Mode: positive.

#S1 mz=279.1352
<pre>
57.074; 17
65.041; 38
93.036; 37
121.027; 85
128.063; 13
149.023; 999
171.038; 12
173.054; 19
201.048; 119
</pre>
Best ion formula, uncertain: C14H19N2O4+. tR 17.1 min.
Assigned peaks: m/z 149.023 C8H5O3+

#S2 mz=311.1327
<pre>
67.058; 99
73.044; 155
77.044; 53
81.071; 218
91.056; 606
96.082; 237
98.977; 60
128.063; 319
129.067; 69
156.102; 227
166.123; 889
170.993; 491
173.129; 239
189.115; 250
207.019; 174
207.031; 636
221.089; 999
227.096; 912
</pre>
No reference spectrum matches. No formula scored well. Small ions: 96.082 C6H10N+, 81.071 C6H9+. tR 17.1 min.

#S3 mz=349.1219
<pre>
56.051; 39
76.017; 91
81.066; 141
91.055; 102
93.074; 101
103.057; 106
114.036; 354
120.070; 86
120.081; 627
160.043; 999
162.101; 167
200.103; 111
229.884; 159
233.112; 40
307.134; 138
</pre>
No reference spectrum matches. No formula scored well. Small ions: 120.081 C8H10N+, 91.055 C7H7+. Often a marker: 120.081 (phenylalanine immonium); isomers are possible. tR 17.1 min.

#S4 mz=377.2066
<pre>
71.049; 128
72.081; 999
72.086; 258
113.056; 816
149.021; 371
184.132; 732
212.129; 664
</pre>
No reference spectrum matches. No formula scored well. Small ions: 72.081 C4H10N+. tR 17.1 min.

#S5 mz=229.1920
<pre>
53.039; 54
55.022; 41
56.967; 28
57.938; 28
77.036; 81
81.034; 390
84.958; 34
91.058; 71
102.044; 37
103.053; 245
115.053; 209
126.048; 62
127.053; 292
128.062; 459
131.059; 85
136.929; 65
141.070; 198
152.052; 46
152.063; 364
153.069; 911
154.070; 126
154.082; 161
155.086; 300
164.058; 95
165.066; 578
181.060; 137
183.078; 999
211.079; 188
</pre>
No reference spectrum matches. No formula scored well. Small ions: 53.039 C4H5+. tR 17.1 min.

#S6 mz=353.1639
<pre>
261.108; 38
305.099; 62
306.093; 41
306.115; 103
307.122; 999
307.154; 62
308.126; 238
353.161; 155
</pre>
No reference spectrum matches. Ranked ion formulas (unconfirmed): C24H21N2O+ 0.22. Mass differences fit C2H6O to 307.122. tR 17.1 min.

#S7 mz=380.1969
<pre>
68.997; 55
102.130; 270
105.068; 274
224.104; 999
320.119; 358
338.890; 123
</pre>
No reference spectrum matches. Ranked ion formulas (unconfirmed): C20H31NO4P+ 0.16. tR 17.1 min.

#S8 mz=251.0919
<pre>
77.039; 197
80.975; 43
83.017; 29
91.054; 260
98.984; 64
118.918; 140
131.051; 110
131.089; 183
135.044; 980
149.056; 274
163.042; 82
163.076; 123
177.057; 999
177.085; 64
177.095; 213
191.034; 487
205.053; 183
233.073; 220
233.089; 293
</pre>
Likely formula C13H14O5 ([M+H]+, ion C13H15O5+). Much of the strong signal is not assigned to this ion. tR 17.2 min.

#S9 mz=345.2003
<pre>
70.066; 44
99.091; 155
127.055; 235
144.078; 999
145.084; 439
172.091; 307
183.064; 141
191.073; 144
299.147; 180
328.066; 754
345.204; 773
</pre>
Likely formula C19H25N3O3 ([M+H]+, ion C19H26N3O3+). The selected precursor is its M+1 isotope peak. tR 17.2 min.

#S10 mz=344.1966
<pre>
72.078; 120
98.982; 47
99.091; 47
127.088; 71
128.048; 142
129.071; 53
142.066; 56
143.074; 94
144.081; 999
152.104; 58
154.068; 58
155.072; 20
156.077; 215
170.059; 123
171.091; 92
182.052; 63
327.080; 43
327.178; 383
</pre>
Likely formula C19H25N3O3 ([M+H]+, ion C19H26N3O3+). tR 17.2 min.
Assigned peaks: m/z 99.091 C5H11N2+; m/z 127.088 C6H11N2O+; m/z 142.066 C10H8N+; m/z 144.081 C10H10N+; m/z 152.104 C4H14N3O3+; m/z 156.077 C6H10N3O2+; m/z 171.091 C11H11N2+

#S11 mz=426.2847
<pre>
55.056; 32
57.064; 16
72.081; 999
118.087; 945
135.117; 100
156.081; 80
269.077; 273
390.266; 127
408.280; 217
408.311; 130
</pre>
Best ion formula, uncertain: C23H40NO6+. tR 17.2 min.
Assigned peaks: m/z 72.081 C4H10N+; m/z 118.087 C5H12NO2+; m/z 135.117 C10H15+; m/z 156.081 C11H10N+; m/z 390.266 C23H36NO4+ (loss of 2 H2O)

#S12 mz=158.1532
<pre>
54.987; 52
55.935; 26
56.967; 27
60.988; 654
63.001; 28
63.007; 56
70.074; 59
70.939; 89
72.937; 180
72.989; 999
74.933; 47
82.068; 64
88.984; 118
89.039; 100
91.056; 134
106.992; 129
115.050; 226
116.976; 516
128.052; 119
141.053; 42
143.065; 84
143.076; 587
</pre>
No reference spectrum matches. No formula scored well. tR 17.2 min.

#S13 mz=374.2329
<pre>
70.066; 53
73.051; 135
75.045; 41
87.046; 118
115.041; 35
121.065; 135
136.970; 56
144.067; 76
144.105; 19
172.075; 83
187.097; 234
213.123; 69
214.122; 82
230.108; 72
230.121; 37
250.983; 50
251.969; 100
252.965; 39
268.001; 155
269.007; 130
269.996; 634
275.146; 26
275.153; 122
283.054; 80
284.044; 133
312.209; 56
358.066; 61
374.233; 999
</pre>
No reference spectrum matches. No formula scored well. Small ions: 144.067 C6H10NO3+, 121.065 C8H9O+, 75.045 C3H7O2+. tR 17.2 min.

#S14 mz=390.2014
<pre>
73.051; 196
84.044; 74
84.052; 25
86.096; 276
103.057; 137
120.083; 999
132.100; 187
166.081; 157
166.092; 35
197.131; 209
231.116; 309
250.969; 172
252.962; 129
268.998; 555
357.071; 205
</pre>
Likely formula C20H27N3O5 ([M+H]+, ion C20H28N3O5+). Much of the strong signal is not assigned to this ion. tR 17.3 min.

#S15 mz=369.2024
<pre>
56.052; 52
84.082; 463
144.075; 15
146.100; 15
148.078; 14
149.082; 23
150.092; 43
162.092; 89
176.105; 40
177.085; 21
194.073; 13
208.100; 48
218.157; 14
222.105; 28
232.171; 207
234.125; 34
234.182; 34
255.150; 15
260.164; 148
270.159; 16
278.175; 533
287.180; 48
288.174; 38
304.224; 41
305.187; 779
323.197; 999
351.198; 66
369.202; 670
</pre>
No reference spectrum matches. Ranked ion formulas (unconfirmed): C18H29N2O6+ 0.78. The first would be C18H28N2O6 as [M+H]+. If C18H29N2O6+: assigned ions: 323.197 C17H27N2O4+, 305.187 C17H25N2O3+, 278.175 C16H24NO3+, 260.164 C16H22NO2+, 232.171 C15H22NO+, 162.092 C10H12NO+, 150.092 C9H12NO+, 84.082 C5H10N+. Mass differences fit CH2O2 to 323.197, CH2O2 + H2O to 305.187. tR 17.4 min.

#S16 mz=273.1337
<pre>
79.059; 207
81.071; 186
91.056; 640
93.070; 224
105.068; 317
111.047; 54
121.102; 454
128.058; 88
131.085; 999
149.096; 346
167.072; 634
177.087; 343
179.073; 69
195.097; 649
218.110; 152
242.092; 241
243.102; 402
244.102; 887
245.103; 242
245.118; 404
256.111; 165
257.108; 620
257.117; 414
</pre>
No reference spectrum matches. No formula scored well. Mass differences fit CH5N to 242.092, C6H12O6 to 93.070. Small ions: 121.102 C9H13+, 93.070 C7H9+, 81.071 C6H9+. tR 17.4 min.

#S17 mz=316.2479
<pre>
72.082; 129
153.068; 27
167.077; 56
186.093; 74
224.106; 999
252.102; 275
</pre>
Best ion formula, uncertain: C17H34NO4+. Much of the strong signal is not assigned to this ion. tR 17.4 min.

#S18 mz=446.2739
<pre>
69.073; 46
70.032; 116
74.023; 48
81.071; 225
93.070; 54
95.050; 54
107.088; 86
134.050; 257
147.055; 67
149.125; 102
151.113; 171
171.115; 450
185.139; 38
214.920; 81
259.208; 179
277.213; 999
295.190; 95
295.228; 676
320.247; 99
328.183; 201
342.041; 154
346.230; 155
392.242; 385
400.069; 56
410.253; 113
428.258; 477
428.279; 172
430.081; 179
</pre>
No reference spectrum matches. No formula scored well. Mass differences fit 2 H2O to 410.253, 3 H2O to 392.242. Small ions: 151.113 C10H15O+, 95.050 C6H7O+, 93.070 C7H9+, 81.071 C6H9+. tR 17.5 min.

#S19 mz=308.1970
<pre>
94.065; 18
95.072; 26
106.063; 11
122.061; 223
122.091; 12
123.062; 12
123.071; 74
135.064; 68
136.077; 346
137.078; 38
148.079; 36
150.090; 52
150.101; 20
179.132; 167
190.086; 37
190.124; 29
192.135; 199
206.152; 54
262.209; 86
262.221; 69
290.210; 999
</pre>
Best ion formula, uncertain: C16H26N3O3+. tR 17.5 min.

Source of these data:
Source given for the study: vinegar
Acquired on: Agilent 5977B,  TripleTOF5600
This injection: material: commercial vinegar
Title: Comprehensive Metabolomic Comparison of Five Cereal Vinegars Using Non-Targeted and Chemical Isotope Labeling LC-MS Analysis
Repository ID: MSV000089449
